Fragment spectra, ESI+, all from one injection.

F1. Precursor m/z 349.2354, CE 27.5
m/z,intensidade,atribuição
67.0551,87,C5H7+
79.0549,65,C6H7+
81.0705,104,C6H9+
91.0547,71,C7H7+
93.0706,56,C7H9+
95.0861,61,C7H11+
107.0861,83,C8H11+
123.0810,79,C8H11O+
179.1431,164,C12H19O+ (loss of C7H15NaO3)
349.2354,999,precursor
Result: Best ion formula, uncertain: C19H34NaO4+. (p = 0.54).

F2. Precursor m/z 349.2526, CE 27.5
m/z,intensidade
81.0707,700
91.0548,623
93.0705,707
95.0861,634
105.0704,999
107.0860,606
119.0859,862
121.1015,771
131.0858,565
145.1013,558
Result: Formula candidates: C25H33O+ (score 0.80, explains 81%). If C25H33O+: fragment formulas: 145.1013 C11H13+, 131.0858 C10H11+, 121.1015 C9H13+, 119.0859 C9H11+, 107.0860 C8H11+, 105.0704 C8H9+, 95.0861 C7H11+, 93.0705 C7H9+, 91.0548 C7H7+, 81.0707 C6H9+.

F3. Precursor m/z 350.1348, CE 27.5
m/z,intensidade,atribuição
69.0343,78,C4H5O+
145.0761,155,C9H9N2+
147.0918,208,C9H11N2+
159.0918,90,C10H11N2+ (loss of C6H9NO6)
185.1074,39,
191.0816,999,C10H11N2O2+ (loss of C6H9NO4)
216.0770,96,C11H10N3O2+ (loss of C5H10O4)
263.1393,75,C14H19N2O3+ (loss of C2HNO3)
307.1289,533,C15H19N2O5+ (loss of HNCO)
350.1348,462,precursor
Result: Likely formula C16H19N3O6 ([M+H]+, ion C16H20N3O6+). (p = 0.76).

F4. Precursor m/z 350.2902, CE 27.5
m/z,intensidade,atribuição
56.0504,64,C3H6N+
70.0660,65,C4H8N+
74.0608,999,C3H8NO+
81.0342,76,C5H5O+
91.0549,56,C7H7+
120.0811,168,C8H10N+
207.0655,93,
314.2687,68,C18H36NO3+ (loss of 2 H2O)
332.2795,164,C18H38NO4+ (loss of H2O)
350.2903,759,precursor
Result: Best ion formula, uncertain: C18H40NO5+. (p = 0.71).

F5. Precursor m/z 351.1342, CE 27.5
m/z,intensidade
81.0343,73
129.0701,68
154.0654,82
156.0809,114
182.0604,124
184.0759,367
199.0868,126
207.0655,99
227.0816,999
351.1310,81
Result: Formula candidates: C20H19N2O4+ (score 0.83, explains 92%). The first would be C20H18N2O4 as [M+H]+. If C20H19N2O4+: main product ions: 227.0816 C13H11N2O2+, 207.0655 C11H11O4+, 199.0868 C12H11N2O+, 184.0759 C12H10NO+, 182.0604 C12H8NO+, 156.0809 C11H10N+, 154.0654 C11H8N+, 129.0701 C10H9+, 81.0343 C5H5O+.

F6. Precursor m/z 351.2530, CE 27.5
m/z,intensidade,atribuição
79.0549,578,C6H7+
81.0706,513,C6H9+
91.0548,495,C7H7+
93.0705,834,C7H9+
105.0703,499,C8H9+
107.0860,568,C8H11+
119.0858,514,C9H11+
135.1169,479,C10H15+
259.2058,999,C18H27O+ (loss of C3H8O3)
351.2532,539,precursor
Result: Likely formula C21H34O4 ([M+H]+, ion C21H35O4+). (p = 0.93).

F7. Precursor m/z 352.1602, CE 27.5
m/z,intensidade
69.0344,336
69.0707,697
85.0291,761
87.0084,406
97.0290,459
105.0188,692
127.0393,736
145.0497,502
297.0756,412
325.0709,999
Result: By mass alone: 145.0497 C6H9O4+, 127.0393 C6H7O3+, 105.0188 C3H5O4+, 97.0290 C5H5O2+.

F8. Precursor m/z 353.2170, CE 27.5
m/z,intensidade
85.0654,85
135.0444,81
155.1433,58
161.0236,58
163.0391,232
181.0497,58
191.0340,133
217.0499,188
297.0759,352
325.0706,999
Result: By mass alone: 155.1433 C10H19O+, 85.0654 C5H9O+.

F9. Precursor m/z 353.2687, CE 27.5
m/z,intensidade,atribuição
67.0551,905,C5H7+
79.0549,399,C6H7+
81.0706,995,C6H9+
93.0705,491,C7H9+
95.0861,749,C7H11+
107.0860,362,C8H11+
109.1015,393,C8H13+
121.1015,309,C9H13+
261.2216,999,C18H29O+ (loss of C3H8O3)
353.2686,285,precursor
Result: Tentatively the lipid MG 18:3 (C21H36O4, [M+H]+). (p = 0.57).

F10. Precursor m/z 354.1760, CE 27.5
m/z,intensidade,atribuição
69.0343,313,C4H5O+
81.0342,201,C5H5O+
85.0291,835,C4H5O2+
87.0084,358,C3H3O3+
97.0290,284,C5H5O2+
105.0188,642,C3H5O4+
127.0392,599,C6H7O3+
145.0497,279,C6H9O4+
298.0791,391,
326.0741,999,
Result: Likely formula C14H24O9 ([M+NH4]+, ion C14H28NO9+). Class: Fatty Acyls. (p = 0.92).
Candidates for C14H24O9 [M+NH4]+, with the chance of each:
- CC(C)CCOC1OC(COC(=O)CC(=O)O)C(O)C(O)C1O (in silico): 0.07
- CCCCCOC1OC(COC(=O)CC(=O)O)C(O)C(O)C1O (in silico): 0.05
- something else: 0.88

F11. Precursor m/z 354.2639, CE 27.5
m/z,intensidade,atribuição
62.0610,999,C2H8NO+
67.0551,214,C5H7+
79.0551,222,C6H7+
81.0707,340,C6H9+
93.0704,188,C7H9+
95.0861,205,C7H11+
105.0702,198,C8H9+
318.2428,363,C20H32NO2+ (loss of 2 H2O)
336.2540,251,C20H34NO3+ (loss of H2O)
354.2666,293,precursor
Result: Likely formula C20H35NO4 ([M+H]+, ion C20H36NO4+). (p = 0.78).

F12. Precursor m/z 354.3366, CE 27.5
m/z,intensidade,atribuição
55.0551,129,C4H7+
57.0708,121,C4H9+
58.0660,176,C3H8N+
69.0707,191,C5H9+
81.0706,151,C6H9+
83.0862,112,C6H11+
95.0861,156,C7H11+
97.1016,88,C7H13+
336.3260,140,C22H42NO+ (loss of H2O)
354.3367,999,precursor
Result: Likely formula C22H43NO2 ([M+H]+, ion C22H44NO2+). (p = 0.75).

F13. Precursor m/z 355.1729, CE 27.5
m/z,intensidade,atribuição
81.0705,46,C6H9+
91.0544,64,C7H7+
109.1016,46,C8H13+
119.0495,48,C8H7O+
137.0598,168,C8H9O2+
163.0389,60,C9H7O3+ (loss of C7H21NaO4)
201.0370,48,C6H10NaO6+ (loss of C10H18O)
201.0544,278,
305.0810,55,
355.1729,999,precursor
Result: Likely formula C16H28O7 ([M+Na]+, ion C16H28NaO7+). (p = 0.97).

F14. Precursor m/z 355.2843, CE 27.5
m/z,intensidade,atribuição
55.0551,362,C4H7+
67.0551,771,C5H7+
69.0707,424,C5H9+
81.0706,999,C6H9+
93.0704,327,C7H9+
95.0861,848,C7H11+
109.1017,445,C8H13+
245.2265,433,C18H29+ (loss of C3H10O4)
263.2372,481,C18H31O+ (loss of C3H8O3)
355.2848,468,precursor
Result: Likely formula C21H38O4 ([M+H]+, ion C21H39O4+). (p = 0.96).

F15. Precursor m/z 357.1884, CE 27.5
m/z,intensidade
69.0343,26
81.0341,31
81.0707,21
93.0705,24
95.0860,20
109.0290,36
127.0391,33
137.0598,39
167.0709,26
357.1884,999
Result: By mass alone: 127.0391 C6H7O3+, 109.0290 C6H5O2+, 95.0860 C7H11+, 93.0705 C7H9+, 81.0341 C5H5O+.

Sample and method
Study organism: Phyllostachys edulis
Mass spectrometer: Q Exactive
Dataset: Reference metabolome of Phyllostachys edulis, several tissues, redundant spectra removed
